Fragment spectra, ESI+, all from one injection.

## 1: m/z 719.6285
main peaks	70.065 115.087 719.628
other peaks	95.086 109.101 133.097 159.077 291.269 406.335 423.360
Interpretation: Ion C44H83N2O5+, likely [M+H]+ of C44H82N2O5; structure open. RT = 16.6 min.
Possible structures for C44H82N2O5 [M+H]+ (probability): CCCCCCCCC=CC(CCCCCCCCC(=O)NC(CCCN)C(=O)O)OC(=O)CCCCCCCC=CCCCCCCCCC 0.22; CCCCCCCCC=CCCCCCCCC(CC(=O)NC(CCCN)C(=O)O)OC(=O)CCCCCCCC=CCCCCCCCCC (in silico) 0.03; something else 0.75
Peak assignments: 719.628 C44H83N2O5+ (precursor); 133.097 C5H13N2O2+; 115.087 C5H11N2O+; 95.086 C7H11+; 70.065 C4H8N+

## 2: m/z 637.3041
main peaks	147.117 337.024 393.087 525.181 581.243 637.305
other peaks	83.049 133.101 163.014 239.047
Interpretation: [M+H]+ of C33H50O8P2; best candidate, uncertain: CC(C)(C)c1ccc(OP2(=O)OCC3(CO2)COP(=O)(Oc2ccc(C(C)(C)C)cc2C(C)(C)C)OC3)c(C(C)(C)C)c1. RT = 16.7 min.
Possible structures for C33H50O8P2 [M+H]+ (probability): CC(C)(C)c1ccc(OP2(=O)OCC3(CO2)COP(=O)(Oc2ccc(C(C)(C)C)cc2C(C)(C)C)OC3)c(C(C)(C)C)c1 0.63; something else 0.37
Peak assignments: 637.305 C33H51O8P2+ (precursor); 581.243 C29H43O8P2+; 525.181 C25H35O8P2+; 393.087 C15H23O8P2+; 337.024 C11H15O8P2+; 239.047 C11H12O4P+; 147.117 C11H15+; 133.101 C10H13+; 83.049 C5H7O+

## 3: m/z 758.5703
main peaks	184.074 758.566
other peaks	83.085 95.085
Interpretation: Tentative composition C42H81NO8P+. RT = 16.7 min.
Peak assignments: 758.566 C42H81NO8P+ (precursor); 95.085 C7H11+; 83.085 C6H11+

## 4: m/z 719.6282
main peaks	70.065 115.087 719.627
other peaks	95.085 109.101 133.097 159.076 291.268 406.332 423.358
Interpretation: Ion C44H83N2O5+, likely [M+H]+ of C44H82N2O5; structure open. RT = 16.8 min.
Possible structures for C44H82N2O5 [M+H]+ (probability): CCCCCCCCC=CC(CCCCCCCCC(=O)NC(CCCN)C(=O)O)OC(=O)CCCCCCCC=CCCCCCCCCC 0.22; CCCCCCCCC=CCCCCCCCC(CC(=O)NC(CCCN)C(=O)O)OC(=O)CCCCCCCC=CCCCCCCCCC (in silico) 0.03; something else 0.75
Peak assignments: 719.627 C44H83N2O5+ (precursor); 406.332 C25H44NO3+; 291.268 C20H35O+; 159.076 C6H11N2O3+; 133.097 C5H13N2O2+; 115.087 C5H11N2O+; 70.065 C4H8N+

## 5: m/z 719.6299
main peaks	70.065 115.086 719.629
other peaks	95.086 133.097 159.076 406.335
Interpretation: Ion C44H83N2O5+, likely [M+H]+ of C44H82N2O5; structure open. RT = 16.8 min.
Possible structures for C44H82N2O5 [M+H]+ (probability): CCCCCCCCC=CC(CCCCCCCCC(=O)NC(CCCN)C(=O)O)OC(=O)CCCCCCCC=CCCCCCCCCC 0.22; CCCCCCCCC=CCCCCCCCC(CC(=O)NC(CCCN)C(=O)O)OC(=O)CCCCCCCC=CCCCCCCCCC (in silico) 0.03; something else 0.75
Peak assignments: 719.629 C44H83N2O5+ (precursor); 159.076 C6H11N2O3+; 133.097 C5H13N2O2+; 115.086 C5H11N2O+; 70.065 C4H8N+

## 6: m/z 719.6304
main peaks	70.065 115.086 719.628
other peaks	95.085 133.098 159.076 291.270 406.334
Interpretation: Ion C44H83N2O5+, likely [M+H]+ of C44H82N2O5; structure open. RT = 16.8 min.
Possible structures for C44H82N2O5 [M+H]+ (probability): CCCCCCCCC=CC(CCCCCCCCC(=O)NC(CCCN)C(=O)O)OC(=O)CCCCCCCC=CCCCCCCCCC 0.22; CCCCCCCCC=CCCCCCCCC(CC(=O)NC(CCCN)C(=O)O)OC(=O)CCCCCCCC=CCCCCCCCCC (in silico) 0.03; something else 0.75
Peak assignments: 719.628 C44H83N2O5+ (precursor); 133.098 C5H13N2O2+; 115.086 C5H11N2O+; 70.065 C4H8N+

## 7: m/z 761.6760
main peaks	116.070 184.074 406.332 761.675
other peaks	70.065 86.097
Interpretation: Fragments with one fitting formula: 116.070 C5H10NO2+, 70.065 C4H8N+. Formula: undetermined. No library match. RT = 17.0 min

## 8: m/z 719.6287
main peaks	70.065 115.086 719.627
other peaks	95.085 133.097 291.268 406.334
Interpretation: Ion C44H83N2O5+, likely [M+H]+ of C44H82N2O5; structure open. Class: Carboxylic acids and derivatives. RT = 17.0 min.
Possible structures for C44H82N2O5 [M+H]+ (probability): CCCCCCCCC=CC(CCCCCCCCC(=O)NC(CCCN)C(=O)O)OC(=O)CCCCCCCC=CCCCCCCCCC 0.22; CCCCCCCCC=CCCCCCCCC(CC(=O)NC(CCCN)C(=O)O)OC(=O)CCCCCCCC=CCCCCCCCCC (in silico) 0.03; something else 0.75
Peak assignments: 719.627 C44H83N2O5+ (precursor); 133.097 C5H13N2O2+; 115.086 C5H11N2O+; 70.065 C4H8N+

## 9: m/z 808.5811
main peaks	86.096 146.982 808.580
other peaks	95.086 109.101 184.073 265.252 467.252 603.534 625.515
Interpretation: Tentatively the lipid PC 36:2 (C44H84NO8P, [M+Na]+). This scan alone may not settle the call. RT = 17.0 min.
Peak assignments: 808.580 C44H84NNaO8P+ (precursor); 265.252 C18H33O+; 146.982 C2H5NaO4P+; 86.096 C5H12N+

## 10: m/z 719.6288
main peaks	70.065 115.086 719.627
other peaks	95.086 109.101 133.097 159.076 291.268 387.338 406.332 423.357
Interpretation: Ion C44H83N2O5+, likely [M+H]+ of C44H82N2O5; structure open. RT = 17.1 min.
Possible structures for C44H82N2O5 [M+H]+ (probability): CCCCCCCCC=CC(CCCCCCCCC(=O)NC(CCCN)C(=O)O)OC(=O)CCCCCCCC=CCCCCCCCCC 0.22; CCCCCCCCC=CCCCCCCCC(CC(=O)NC(CCCN)C(=O)O)OC(=O)CCCCCCCC=CCCCCCCCCC (in silico) 0.03; something else 0.75
Peak assignments: 719.627 C44H83N2O5+ (precursor); 423.357 C25H47N2O3+; 406.332 C25H44NO3+; 291.268 C20H35O+; 133.097 C5H13N2O2+; 115.086 C5H11N2O+; 70.065 C4H8N+

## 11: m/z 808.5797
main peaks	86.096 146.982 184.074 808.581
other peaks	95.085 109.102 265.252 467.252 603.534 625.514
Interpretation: Tentatively the lipid PC 36:2 (C44H84NO8P, [M+Na]+). This scan alone may not settle the call. RT = 17.1 min.
Peak assignments: 808.581 C44H84NNaO8P+ (precursor); 265.252 C18H33O+; 146.982 C2H5NaO4P+; 86.096 C5H12N+

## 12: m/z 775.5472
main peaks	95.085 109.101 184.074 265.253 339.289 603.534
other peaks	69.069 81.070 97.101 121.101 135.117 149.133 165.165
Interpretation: Fragments with one fitting formula: 149.133 C11H17+, 135.117 C10H15+, 121.101 C9H13+, 109.101 C8H13+, 97.101 C7H13+, 95.085 C7H11+, 81.070 C6H9+. Formula: undetermined. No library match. RT = 17.1 min

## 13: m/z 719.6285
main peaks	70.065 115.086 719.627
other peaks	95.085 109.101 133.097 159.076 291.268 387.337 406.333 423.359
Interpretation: Ion C44H83N2O5+, likely [M+H]+ of C44H82N2O5; structure open. RT = 17.3 min.
Possible structures for C44H82N2O5 [M+H]+ (probability): CCCCCCCCC=CC(CCCCCCCCC(=O)NC(CCCN)C(=O)O)OC(=O)CCCCCCCC=CCCCCCCCCC 0.22; CCCCCCCCC=CCCCCCCCC(CC(=O)NC(CCCN)C(=O)O)OC(=O)CCCCCCCC=CCCCCCCCCC (in silico) 0.03; something else 0.75
Peak assignments: 719.627 C44H83N2O5+ (precursor); 423.359 C25H47N2O3+; 406.333 C25H44NO3+; 291.268 C20H35O+; 133.097 C5H13N2O2+; 115.086 C5H11N2O+; 70.065 C4H8N+

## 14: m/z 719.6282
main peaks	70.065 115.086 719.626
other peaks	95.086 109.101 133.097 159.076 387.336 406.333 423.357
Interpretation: Ion C44H83N2O5+, likely [M+H]+ of C44H82N2O5; structure open. Class: Carboxylic acids and derivatives. RT = 17.3 min.
Possible structures for C44H82N2O5 [M+H]+ (probability): CCCCCCCCC=CC(CCCCCCCCC(=O)NC(CCCN)C(=O)O)OC(=O)CCCCCCCC=CCCCCCCCCC 0.22; CCCCCCCCC=CCCCCCCCC(CC(=O)NC(CCCN)C(=O)O)OC(=O)CCCCCCCC=CCCCCCCCCC (in silico) 0.03; something else 0.75
Peak assignments: 719.626 C44H83N2O5+ (precursor); 423.357 C25H47N2O3+; 387.336 C25H43N2O+; 159.076 C6H11N2O3+; 133.097 C5H13N2O2+; 115.086 C5H11N2O+; 70.065 C4H8N+

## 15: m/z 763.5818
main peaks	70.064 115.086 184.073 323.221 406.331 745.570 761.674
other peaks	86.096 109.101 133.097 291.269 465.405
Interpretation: Fragments with one fitting formula: 133.097 C5H13N2O2+, 115.086 C5H11N2O+. Formula: undetermined. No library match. RT = 17.3 min

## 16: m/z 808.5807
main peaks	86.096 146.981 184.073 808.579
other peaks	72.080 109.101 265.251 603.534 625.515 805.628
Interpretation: Ion C44H84NNaO8P+, likely [M+Na]+ of C44H84NO8P; structure open. This scan alone may not settle the call. RT = 17.3 min.
Peak assignments: 808.579 C44H84NNaO8P+ (precursor); 146.981 C2H5NaO4P+; 86.096 C5H12N+

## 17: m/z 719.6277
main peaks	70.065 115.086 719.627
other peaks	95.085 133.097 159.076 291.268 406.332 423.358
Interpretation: Ion C44H83N2O5+, likely [M+H]+ of C44H82N2O5; structure open. RT = 17.3 min.
Possible structures for C44H82N2O5 [M+H]+ (probability): CCCCCCCCC=CC(CCCCCCCCC(=O)NC(CCCN)C(=O)O)OC(=O)CCCCCCCC=CCCCCCCCCC 0.22; CCCCCCCCC=CCCCCCCCC(CC(=O)NC(CCCN)C(=O)O)OC(=O)CCCCCCCC=CCCCCCCCCC (in silico) 0.03; something else 0.75
Peak assignments: 719.627 C44H83N2O5+ (precursor); 423.358 C25H47N2O3+; 406.332 C25H44NO3+; 291.268 C20H35O+; 133.097 C5H13N2O2+; 115.086 C5H11N2O+; 70.065 C4H8N+

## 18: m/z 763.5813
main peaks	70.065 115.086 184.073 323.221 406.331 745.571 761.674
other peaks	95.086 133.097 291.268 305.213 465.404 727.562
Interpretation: Precursor loses H2O to 745.571. Fragments with one fitting formula: 133.097 C5H13N2O2+, 115.086 C5H11N2O+, 70.065 C4H8N+. Formula: undetermined. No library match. RT = 17.3 min

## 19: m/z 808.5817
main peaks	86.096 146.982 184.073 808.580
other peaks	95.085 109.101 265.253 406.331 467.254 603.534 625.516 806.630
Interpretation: Ion C44H84NNaO8P+, likely [M+Na]+ of C44H84NO8P; structure open. This scan alone may not settle the call. RT = 17.3 min.
Peak assignments: 808.580 C44H84NNaO8P+ (precursor); 265.253 C18H33O+; 146.982 C2H5NaO4P+; 95.085 C7H11+; 86.096 C5H12N+

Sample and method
Organism or sample type: Escherichia
Acquired on: impact II
Strain: Cnat-2-31
Extract: Wet
Medium: agar
Data set: Bacterial Isolates from Scleractinia Coral
Repository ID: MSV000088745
